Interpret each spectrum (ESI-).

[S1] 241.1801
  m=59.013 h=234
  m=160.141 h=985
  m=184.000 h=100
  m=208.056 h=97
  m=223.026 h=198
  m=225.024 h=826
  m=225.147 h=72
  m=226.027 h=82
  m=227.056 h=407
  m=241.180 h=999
Ion formula probably C14H25O3-. Much of the strong signal is not assigned to this ion.

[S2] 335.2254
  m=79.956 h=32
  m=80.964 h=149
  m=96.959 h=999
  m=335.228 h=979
Tentative formulas, best first: C17H35O4S-, score 0.57. If right, neutral C17H36O4S, [M-H]-. If C17H35O4S-: fragments: 96.959 HO4S-, 80.964 HO3S-. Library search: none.

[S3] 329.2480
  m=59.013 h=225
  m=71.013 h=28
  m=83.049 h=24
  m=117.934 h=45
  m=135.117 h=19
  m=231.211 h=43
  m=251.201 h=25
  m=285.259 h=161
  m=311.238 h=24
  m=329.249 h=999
Losses from the precursor: C6H6 to 251.201. Fragments with one fitting formula: 135.117 C10H15-, 71.013 C3H3O2-, 59.013 C2H3O2-. No formula scored well. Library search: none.

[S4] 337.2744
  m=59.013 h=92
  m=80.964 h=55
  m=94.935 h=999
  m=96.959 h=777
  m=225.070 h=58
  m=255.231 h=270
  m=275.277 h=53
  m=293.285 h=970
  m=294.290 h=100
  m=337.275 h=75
Ion formula probably C21H37O3-.

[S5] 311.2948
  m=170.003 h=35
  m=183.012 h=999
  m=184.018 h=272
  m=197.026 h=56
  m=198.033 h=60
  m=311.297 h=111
Ion formula probably C20H39O2-.

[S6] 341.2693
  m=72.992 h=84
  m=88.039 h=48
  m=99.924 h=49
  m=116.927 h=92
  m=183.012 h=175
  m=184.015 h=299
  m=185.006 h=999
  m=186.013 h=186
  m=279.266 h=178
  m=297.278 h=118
Likely formula C20H38O4 ([M-H]-, ion C20H37O4-).

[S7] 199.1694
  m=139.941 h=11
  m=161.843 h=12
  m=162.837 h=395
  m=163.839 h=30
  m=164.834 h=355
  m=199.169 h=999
Likely formula C12H24O2 ([M-H]-, ion C12H23O2-).

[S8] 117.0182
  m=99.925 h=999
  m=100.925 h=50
The ion is C4H5O4-.

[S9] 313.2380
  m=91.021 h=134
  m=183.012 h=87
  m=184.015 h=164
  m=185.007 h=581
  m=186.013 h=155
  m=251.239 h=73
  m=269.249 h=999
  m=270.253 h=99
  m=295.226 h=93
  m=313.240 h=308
The ion is C18H33O4-.

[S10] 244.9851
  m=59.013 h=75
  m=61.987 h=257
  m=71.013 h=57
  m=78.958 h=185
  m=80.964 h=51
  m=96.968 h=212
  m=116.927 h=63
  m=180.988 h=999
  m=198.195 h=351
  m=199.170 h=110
Fragments with one fitting formula: 71.013 C3H3O2-, 59.013 C2H3O2-. No formula scored well. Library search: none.

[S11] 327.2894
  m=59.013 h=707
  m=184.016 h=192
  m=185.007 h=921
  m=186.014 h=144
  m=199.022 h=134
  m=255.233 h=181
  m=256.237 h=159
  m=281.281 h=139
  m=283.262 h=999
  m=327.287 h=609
The ion is C20H39O3-.

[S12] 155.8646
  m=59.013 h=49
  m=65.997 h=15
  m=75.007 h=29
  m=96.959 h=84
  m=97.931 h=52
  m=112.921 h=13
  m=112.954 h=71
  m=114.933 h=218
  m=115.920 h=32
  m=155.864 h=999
Likely inorganic or metal-containing ion. Estimated probability 0.80.

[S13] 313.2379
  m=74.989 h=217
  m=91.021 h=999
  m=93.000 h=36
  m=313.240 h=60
The ion is C18H33O4-. A better scan would help confirm this. Much of the strong signal is not assigned to this ion.

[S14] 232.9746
  m=59.013 h=999 C2H3O2-
  m=188.986 h=58 C8H7Cl2O- loss of CO2
Likely formula C9H8Cl2O3 ([M-H]-, ion C9H7Cl2O3-). Estimated probability 0.86.

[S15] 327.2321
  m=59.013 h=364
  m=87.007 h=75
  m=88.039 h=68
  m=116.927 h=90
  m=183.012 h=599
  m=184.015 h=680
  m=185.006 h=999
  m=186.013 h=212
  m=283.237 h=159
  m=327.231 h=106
Ion formula probably C22H31O2-. This spectrum alone may not be enough to confirm it.

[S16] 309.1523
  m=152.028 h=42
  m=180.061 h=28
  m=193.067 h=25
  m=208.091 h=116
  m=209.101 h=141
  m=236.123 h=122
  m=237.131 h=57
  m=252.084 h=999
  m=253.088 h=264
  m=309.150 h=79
Ion formula probably C17H25O3S-.

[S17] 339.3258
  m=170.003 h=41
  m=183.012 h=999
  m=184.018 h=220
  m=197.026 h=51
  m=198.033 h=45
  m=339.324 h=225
Ion formula probably C22H43O2-.

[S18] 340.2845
  m=74.023 h=999 C2H4NO2-
  m=183.012 h=372
  m=184.015 h=315
  m=185.008 h=35
  m=185.022 h=43
  m=255.232 h=40
  m=279.266 h=28
  m=296.295 h=58 C19H38NO- loss of CO2
  m=297.277 h=29
  m=340.287 h=157
[M-H]- of C20H39NO3; probably N-octadecanoyl-glycine, CCCCCCCCCCCCCCCCCC(=O)NCC(=O)O or a near isomer. Estimated probability 0.71.
Structure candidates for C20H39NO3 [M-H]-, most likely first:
N-octadecanoyl-glycine, CCCCCCCCCCCCCCCCCC(=O)NCC(=O)O (0.71)
none of these (0.29)

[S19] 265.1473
  m=96.959 h=999 HO4S-
  m=265.147 h=926 C12H25O4S- (precursor)
Likely formula C12H26O4S ([M-H]-, ion C12H25O4S-). A better scan would help confirm this. Estimated probability 0.82.
Structure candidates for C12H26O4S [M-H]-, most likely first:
Dodecyl sulfate, CCCCCCCCCCCCOS(=O)(=O)O (0.21)
dodecan-5-yl hydrogen sulfate, CCCCCCCC(CCCC)OS(=O)(=O)O (0.04)
dodecan-4-yl hydrogen sulfate, CCCCCCCCC(CCC)OS(=O)(=O)O (0.04)
dodecan-6-yl hydrogen sulfate, CCCCCCC(CCCCC)OS(=O)(=O)O (0.03)
none of these (0.68)

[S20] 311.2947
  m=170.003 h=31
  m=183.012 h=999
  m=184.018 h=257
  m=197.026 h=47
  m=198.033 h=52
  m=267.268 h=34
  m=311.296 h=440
Ion formula probably C20H39O2-.

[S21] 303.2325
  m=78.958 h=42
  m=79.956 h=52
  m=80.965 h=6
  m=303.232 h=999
Ion formula probably C20H31O2-.

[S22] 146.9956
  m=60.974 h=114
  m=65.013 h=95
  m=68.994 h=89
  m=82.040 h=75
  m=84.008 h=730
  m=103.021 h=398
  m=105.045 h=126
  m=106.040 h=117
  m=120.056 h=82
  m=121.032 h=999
Ion formula probably C4H4ClN2O2-. A better scan would help confirm this.

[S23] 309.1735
  m=79.956 h=31
  m=96.959 h=637 HO4S-
  m=122.975 h=31 C2H3O4S-
  m=309.173 h=999 C14H29O5S- (precursor)
[M-H]- of C14H30O5S; probably C12-ae1s (tentative), CCCCCCCCCCCCOCCOS(=O)(=O)O or a near isomer. Likely class: Organic sulfuric acids and derivatives. Estimated probability 0.81.
Structure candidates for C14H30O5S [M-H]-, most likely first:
C12-ae1s (tentative), CCCCCCCCCCCCOCCOS(=O)(=O)O (0.81)
none of these (0.19)

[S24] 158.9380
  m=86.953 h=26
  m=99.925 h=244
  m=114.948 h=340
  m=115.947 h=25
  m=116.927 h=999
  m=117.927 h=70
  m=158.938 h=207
Likely inorganic or metal-containing ion. Estimated probability 0.80.

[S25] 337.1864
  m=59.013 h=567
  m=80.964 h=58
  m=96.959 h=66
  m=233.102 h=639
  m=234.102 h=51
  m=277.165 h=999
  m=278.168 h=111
Losses from the precursor: C2H4O2 to 277.165. Fragments with one fitting formula: 59.013 C2H3O2-. Tentative formulas, best first: C16H25N4O4-, score 0.28. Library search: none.

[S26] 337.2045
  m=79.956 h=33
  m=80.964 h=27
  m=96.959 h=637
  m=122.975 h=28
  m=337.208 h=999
Tentative formulas, best first: C16H33O5S-, score 0.08. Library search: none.

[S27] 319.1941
  m=80.964 h=999 HO3S-
Likely formula C16H32O4S ([M-H]-, ion C16H31O4S-). A better scan would help confirm this. Estimated probability 0.93.
Structure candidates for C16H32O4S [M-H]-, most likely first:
3-oxohexadecane-1-sulfonic acid, CCCCCCCCCCCCCC(=O)CCS(=O)(=O)O (0.11)
1-oxohexadecane-2-sulfonic acid, CCCCCCCCCCCCCCC(C=O)S(=O)(=O)O (0.04)
1-oxohexadecane-1-sulfonic acid, CCCCCCCCCCCCCCCC(=O)S(=O)(=O)O (0.03)
none of these (0.82)

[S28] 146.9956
  m=68.994 h=50
  m=84.008 h=999 C3H2NO2- loss of CH2ClN
  m=127.938 h=53
  m=137.070 h=41
Ion formula probably C4H4ClN2O2-. Estimated probability 0.72.
Structure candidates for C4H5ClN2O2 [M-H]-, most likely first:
2-(chloromethyl)-1-hydroxy-3-oxidoimidazol-3-ium, [O-][n+]1ccn(O)c1CCl (0.09)
5-chloro-2-oxoimidazolidine-4-carbaldehyde, O=CC1NC(=O)NC1Cl (0.05)
2-chloro-2-hydroxy-1,3-dihydropyrimidin-4-one, O=C1C=CNC(O)(Cl)N1 (0.04)
none of these (0.82)

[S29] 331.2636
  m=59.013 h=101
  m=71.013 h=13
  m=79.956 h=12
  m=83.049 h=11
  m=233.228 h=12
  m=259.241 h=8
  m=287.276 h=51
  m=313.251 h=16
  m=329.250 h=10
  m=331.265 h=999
Losses from the precursor: H2O to 313.251. Fragments with one fitting formula: 71.013 C3H3O2-, 59.013 C2H3O2-. No formula scored well. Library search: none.

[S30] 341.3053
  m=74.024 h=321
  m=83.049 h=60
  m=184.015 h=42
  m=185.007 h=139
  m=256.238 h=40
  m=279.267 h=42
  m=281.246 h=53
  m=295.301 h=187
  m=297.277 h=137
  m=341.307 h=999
Fragments with one fitting formula: 74.024 C2H4NO2-. No formula scored well. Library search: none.

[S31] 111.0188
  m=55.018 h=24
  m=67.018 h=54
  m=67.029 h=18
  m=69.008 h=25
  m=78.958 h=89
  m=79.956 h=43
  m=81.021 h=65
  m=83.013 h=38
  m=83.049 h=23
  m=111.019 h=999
Likely formula C4H4N2O2 ([M-H]-, ion C4H3N2O2-).

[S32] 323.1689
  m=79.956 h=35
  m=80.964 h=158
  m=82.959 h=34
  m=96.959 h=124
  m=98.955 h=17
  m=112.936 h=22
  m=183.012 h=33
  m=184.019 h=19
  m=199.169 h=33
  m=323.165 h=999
Ion formula probably C15H29O5S-. What was isolated is the M+2 isotope of that ion. Estimated probability 0.63.

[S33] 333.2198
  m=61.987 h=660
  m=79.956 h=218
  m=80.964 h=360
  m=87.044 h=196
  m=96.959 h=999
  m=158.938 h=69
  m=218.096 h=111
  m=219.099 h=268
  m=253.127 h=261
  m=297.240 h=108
Ion formula probably C18H34ClO3-. Another ion of the same compound would help confirm this. Much of the strong signal is not assigned to this ion.

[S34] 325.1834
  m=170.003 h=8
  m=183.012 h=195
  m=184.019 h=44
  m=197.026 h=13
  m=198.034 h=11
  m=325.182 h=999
The ion is C18H29O3S-.

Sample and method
Organism listed for the study: Rattus norvegicus
MS platform: Thermo Q Exactive HF-X Orbitrap
Method: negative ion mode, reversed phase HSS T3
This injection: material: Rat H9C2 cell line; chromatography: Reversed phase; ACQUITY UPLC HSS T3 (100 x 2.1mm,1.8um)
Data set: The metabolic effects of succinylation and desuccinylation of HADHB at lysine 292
